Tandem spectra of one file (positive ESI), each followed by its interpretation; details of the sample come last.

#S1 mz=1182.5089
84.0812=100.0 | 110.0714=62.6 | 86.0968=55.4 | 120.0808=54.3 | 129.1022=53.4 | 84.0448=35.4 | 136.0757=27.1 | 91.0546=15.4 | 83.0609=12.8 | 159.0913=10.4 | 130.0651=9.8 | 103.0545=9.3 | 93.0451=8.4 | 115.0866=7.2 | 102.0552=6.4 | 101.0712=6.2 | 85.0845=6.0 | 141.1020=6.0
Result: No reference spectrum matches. No formula scored well. Low-mass fragments fit 159.0913 C10H11N2+, 130.0651 C9H8N+, 120.0808 C8H10N+, 115.0866 C5H11N2O+, 110.0714 C5H8N3+, 103.0545 C8H7+, 102.0552 C4H8NO2+, 101.0712 C4H9N2O+, 93.0451 C5H5N2+, 91.0546 C7H7+, 86.0968 C5H12N+, 84.0812 C5H10N+, 84.0448 C4H6NO+, 83.0609 C4H7N2+. Possible markers: 120.0808 (phenylalanine immonium), 110.0714 (histidine immonium), 91.0546 (benzyl or tropylium). Observed at 361 s.

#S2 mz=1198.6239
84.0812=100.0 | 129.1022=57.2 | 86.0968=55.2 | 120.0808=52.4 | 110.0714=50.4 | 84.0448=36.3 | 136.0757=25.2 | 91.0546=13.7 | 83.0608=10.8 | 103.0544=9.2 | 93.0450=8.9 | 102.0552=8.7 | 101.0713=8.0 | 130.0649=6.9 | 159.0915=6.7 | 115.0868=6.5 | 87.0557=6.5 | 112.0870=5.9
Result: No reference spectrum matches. No formula scored well. Low-mass fragments fit 159.0915 C10H11N2+, 130.0649 C9H8N+, 120.0808 C8H10N+, 115.0868 C5H11N2O+, 112.0870 C5H10N3+, 110.0714 C5H8N3+, 103.0544 C8H7+, 102.0552 C4H8NO2+, 101.0713 C4H9N2O+, 93.0450 C5H5N2+, 91.0546 C7H7+, 87.0557 C3H7N2O+, 86.0968 C5H12N+, 84.0812 C5H10N+, 84.0448 C4H6NO+, 83.0608 C4H7N2+. Possible markers: 120.0808 (phenylalanine immonium), 110.0714 (histidine immonium), 86.0968 (leucine or isoleucine immonium). Observed at 362 s.

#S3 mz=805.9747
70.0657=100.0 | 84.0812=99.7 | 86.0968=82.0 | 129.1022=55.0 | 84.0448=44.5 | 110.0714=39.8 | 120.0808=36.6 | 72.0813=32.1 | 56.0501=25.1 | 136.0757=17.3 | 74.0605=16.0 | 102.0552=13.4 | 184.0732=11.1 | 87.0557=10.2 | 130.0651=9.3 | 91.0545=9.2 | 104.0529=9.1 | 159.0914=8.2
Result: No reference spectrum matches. No formula scored well. Low-mass fragments fit 159.0914 C10H11N2+, 130.0651 C9H8N+, 120.0808 C8H10N+, 110.0714 C5H8N3+, 102.0552 C4H8NO2+, 91.0545 C7H7+, 87.0557 C3H7N2O+, 86.0968 C5H12N+, 84.0812 C5H10N+, 84.0448 C4H6NO+, 74.0605 C3H8NO+, 72.0813 C4H10N+, 70.0657 C4H8N+, 56.0501 C3H6N+. Possible markers: 120.0808 (phenylalanine immonium), 110.0714 (histidine immonium), 84.0812 (lysine or pipecolate immonium). Observed at 365 s.

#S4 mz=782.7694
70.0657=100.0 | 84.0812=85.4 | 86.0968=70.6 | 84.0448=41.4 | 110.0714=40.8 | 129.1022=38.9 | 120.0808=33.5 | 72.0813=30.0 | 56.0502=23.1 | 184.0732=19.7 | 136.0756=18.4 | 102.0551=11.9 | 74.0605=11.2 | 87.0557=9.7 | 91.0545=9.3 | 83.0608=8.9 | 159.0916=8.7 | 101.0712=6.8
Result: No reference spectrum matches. No formula scored well. Low-mass fragments fit 159.0916 C10H11N2+, 120.0808 C8H10N+, 110.0714 C5H8N3+, 102.0551 C4H8NO2+, 101.0712 C4H9N2O+, 91.0545 C7H7+, 87.0557 C3H7N2O+, 86.0968 C5H12N+, 84.0812 C5H10N+, 84.0448 C4H6NO+, 83.0608 C4H7N2+, 74.0605 C3H8NO+, 72.0813 C4H10N+, 70.0657 C4H8N+, 56.0502 C3H6N+. Possible markers: 120.0808 (phenylalanine immonium), 110.0714 (histidine immonium), 84.0812 (lysine or pipecolate immonium). Observed at 366 s.

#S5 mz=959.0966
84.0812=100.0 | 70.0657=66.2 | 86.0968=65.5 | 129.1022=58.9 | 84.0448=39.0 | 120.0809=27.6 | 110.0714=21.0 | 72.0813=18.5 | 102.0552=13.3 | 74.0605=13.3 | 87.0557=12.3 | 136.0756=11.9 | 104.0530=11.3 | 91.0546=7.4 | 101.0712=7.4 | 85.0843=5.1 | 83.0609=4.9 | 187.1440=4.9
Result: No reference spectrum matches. No formula scored well. Low-mass fragments fit 120.0809 C8H10N+, 110.0714 C5H8N3+, 102.0552 C4H8NO2+, 101.0712 C4H9N2O+, 91.0546 C7H7+, 87.0557 C3H7N2O+, 86.0968 C5H12N+, 84.0812 C5H10N+, 84.0448 C4H6NO+, 74.0605 C3H8NO+, 72.0813 C4H10N+, 70.0657 C4H8N+. Possible markers: 120.0809 (phenylalanine immonium), 110.0714 (histidine immonium), 86.0968 (leucine or isoleucine immonium). Observed at 366 s.

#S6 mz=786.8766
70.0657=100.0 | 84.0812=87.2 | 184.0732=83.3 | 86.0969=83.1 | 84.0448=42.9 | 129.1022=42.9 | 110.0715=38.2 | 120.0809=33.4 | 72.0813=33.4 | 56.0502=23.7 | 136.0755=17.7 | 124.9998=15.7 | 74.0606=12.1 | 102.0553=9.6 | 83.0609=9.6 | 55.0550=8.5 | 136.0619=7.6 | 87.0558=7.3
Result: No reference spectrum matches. No formula scored well. Low-mass fragments fit 120.0809 C8H10N+, 110.0715 C5H8N3+, 102.0553 C4H8NO2+, 87.0558 C3H7N2O+, 86.0969 C5H12N+, 84.0812 C5H10N+, 84.0448 C4H6NO+, 83.0609 C4H7N2+, 74.0606 C3H8NO+, 72.0813 C4H10N+, 70.0657 C4H8N+, 56.0502 C3H6N+, 55.0550 C4H7+. Possible markers: 120.0809 (phenylalanine immonium), 110.0715 (histidine immonium), 84.0812 (lysine or pipecolate immonium). Observed at 367 s.

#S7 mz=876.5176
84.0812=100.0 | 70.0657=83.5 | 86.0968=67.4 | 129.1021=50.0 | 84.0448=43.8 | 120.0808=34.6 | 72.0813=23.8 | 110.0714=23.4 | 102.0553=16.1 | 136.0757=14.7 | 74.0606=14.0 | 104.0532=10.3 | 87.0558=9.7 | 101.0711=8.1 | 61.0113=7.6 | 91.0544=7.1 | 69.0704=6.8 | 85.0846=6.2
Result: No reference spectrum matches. No formula scored well. Low-mass fragments fit 120.0808 C8H10N+, 110.0714 C5H8N3+, 102.0553 C4H8NO2+, 101.0711 C4H9N2O+, 91.0544 C7H7+, 87.0558 C3H7N2O+, 86.0968 C5H12N+, 84.0812 C5H10N+, 84.0448 C4H6NO+, 74.0606 C3H8NO+, 72.0813 C4H10N+, 70.0657 C4H8N+, 69.0704 C5H9+. Possible markers: 120.0808 (phenylalanine immonium), 110.0714 (histidine immonium), 86.0968 (leucine or isoleucine immonium). Observed at 369 s.

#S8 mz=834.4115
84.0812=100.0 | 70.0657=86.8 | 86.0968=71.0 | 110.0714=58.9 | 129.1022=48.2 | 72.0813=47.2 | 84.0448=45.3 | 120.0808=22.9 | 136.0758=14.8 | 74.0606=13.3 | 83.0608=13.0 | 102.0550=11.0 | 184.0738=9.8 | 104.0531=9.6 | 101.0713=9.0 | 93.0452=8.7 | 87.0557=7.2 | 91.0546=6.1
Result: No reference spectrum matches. No formula scored well. Low-mass fragments fit 120.0808 C8H10N+, 110.0714 C5H8N3+, 102.0550 C4H8NO2+, 101.0713 C4H9N2O+, 93.0452 C5H5N2+, 91.0546 C7H7+, 87.0557 C3H7N2O+, 86.0968 C5H12N+, 84.0812 C5H10N+, 84.0448 C4H6NO+, 83.0608 C4H7N2+, 74.0606 C3H8NO+, 72.0813 C4H10N+, 70.0657 C4H8N+. Possible markers: 120.0808 (phenylalanine immonium), 110.0714 (histidine immonium), 84.0812 (lysine or pipecolate immonium). Observed at 370 s.

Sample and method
Species: Mus musculus
Acquired on: Q Exactive Plus
Sample: time: 17 days after infection; strain: C3H/HeJ; material: liver; method: C8 column, positive mode, Q Exactive Plus; health: acute Chagas disease; treatment: infected, benznidazole
Dataset: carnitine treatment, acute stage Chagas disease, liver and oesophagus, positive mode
